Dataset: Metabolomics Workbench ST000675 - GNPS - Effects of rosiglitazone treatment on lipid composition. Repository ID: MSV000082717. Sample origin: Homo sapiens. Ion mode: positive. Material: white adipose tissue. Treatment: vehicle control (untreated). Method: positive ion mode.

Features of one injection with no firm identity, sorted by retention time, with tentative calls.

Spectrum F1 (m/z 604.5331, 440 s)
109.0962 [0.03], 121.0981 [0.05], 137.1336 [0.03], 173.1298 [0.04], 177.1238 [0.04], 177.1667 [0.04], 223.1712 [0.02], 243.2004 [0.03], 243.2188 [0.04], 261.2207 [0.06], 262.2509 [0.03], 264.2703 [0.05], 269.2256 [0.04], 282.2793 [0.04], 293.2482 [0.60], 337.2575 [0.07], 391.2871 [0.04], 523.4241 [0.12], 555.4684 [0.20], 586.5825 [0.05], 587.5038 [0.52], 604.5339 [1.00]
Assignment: Likely formula C38H66O4 ([M+NH4]+, ion C38H70NO4+).
Fragment ions: 604.5339 C38H70NO4+ precursor; 587.5038 C38H67O4+ (loss of NH3); 391.2871 C24H39O4+; 293.2482 C19H33O2+; 282.2793 C18H36NO+; 269.2256 C20H29+; 264.2703 C18H34N+; 261.2207 C18H29O+; 137.1336 C10H17+
Ranked candidates for C38H66O4 [M+NH4]+: 12% CCCCCC(C=CC=CCCCCCCCC(=O)OC)C(C=CC=CCCCCCCCC(=O)OC)CCCCC (in silico); 88% not listed

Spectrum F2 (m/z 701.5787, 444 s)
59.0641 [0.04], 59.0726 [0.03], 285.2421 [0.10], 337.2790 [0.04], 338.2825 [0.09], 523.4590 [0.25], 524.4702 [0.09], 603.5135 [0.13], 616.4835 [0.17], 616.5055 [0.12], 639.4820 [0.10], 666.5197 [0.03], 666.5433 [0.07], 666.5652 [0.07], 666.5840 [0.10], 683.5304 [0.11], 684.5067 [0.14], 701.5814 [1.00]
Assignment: Best ion formula, uncertain: C43H77N2O5+. Another ion of the same compound would help confirm this.
Fragment ions: 701.5814 C43H77N2O5+ precursor; 666.5652 C43H74N2O3+•; 666.5433 C43H72NO4+ (loss of H2O + NH3); 616.4835 C37H64N2O5+•; 338.2825 C24H36N+; 337.2790 C24H35N+•; 285.2421 C17H33O3+

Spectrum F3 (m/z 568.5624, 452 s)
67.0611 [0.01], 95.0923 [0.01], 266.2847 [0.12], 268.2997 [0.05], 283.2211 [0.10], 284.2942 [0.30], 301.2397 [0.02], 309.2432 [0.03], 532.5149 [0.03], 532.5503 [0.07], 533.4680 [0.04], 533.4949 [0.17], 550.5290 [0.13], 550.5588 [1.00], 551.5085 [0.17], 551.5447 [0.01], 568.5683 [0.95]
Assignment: Likely the lipid Cer 36:0;O2 (C36H73NO3, [M+H]+).
Fragment ions: 568.5683 C36H74NO3+ precursor; 550.5588 C36H72NO2+ (loss of H2O); 284.2942 C18H38NO+; 268.2997 C18H38N+; 266.2847 C18H36N+

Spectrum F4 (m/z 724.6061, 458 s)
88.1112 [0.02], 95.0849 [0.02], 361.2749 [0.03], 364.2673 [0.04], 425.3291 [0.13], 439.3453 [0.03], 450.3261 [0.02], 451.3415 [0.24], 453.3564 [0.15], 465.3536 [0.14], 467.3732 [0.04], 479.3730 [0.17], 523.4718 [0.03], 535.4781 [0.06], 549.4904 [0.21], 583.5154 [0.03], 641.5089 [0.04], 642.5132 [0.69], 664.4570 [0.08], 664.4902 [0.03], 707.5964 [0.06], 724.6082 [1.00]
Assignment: Best ion formula, uncertain: C43H82NO7+. A better scan would help confirm this.

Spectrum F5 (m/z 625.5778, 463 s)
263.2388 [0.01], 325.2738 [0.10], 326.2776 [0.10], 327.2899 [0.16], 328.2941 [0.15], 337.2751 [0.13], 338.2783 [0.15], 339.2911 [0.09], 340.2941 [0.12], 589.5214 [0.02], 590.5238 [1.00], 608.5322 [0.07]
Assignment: Candidate ion formulas, none certain: C39H77O5+ 0.70. If right, neutral C39H76O5, [M+H]+. If C39H77O5+: main product ions: 339.2911 C21H39O3+, 337.2751 C21H37O3+, 327.2899 C20H39O3+, 325.2738 C20H37O3+.

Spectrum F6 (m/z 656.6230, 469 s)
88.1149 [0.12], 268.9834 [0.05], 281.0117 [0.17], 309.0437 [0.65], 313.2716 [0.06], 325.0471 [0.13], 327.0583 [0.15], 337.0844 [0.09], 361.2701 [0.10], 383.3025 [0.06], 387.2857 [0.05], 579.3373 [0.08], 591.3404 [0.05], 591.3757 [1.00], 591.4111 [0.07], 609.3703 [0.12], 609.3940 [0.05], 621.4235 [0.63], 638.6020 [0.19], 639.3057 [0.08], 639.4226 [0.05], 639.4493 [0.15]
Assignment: Best ion formula, uncertain: C40H82NO5+. A better scan would help confirm this.

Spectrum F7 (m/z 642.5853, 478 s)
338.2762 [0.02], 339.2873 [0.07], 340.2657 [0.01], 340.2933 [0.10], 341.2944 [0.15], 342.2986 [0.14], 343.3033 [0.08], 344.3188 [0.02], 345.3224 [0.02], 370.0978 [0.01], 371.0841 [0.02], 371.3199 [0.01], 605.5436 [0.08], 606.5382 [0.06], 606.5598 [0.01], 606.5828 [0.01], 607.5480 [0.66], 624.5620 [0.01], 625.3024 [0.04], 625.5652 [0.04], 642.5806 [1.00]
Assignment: Mass differences fit H2O + NH3 to 607.5480. Candidate ion formulas, none certain: C42H76NO3+ 0.21.

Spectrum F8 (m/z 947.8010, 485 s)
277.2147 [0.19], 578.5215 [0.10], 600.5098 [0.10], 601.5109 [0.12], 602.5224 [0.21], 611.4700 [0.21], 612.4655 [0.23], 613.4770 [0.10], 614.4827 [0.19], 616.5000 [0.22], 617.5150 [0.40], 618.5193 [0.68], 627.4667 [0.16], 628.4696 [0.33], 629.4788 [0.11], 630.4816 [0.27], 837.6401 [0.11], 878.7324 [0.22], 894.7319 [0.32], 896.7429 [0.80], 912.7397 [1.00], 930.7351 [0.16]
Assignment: Best ion formula, uncertain: C60H108NaO6+.
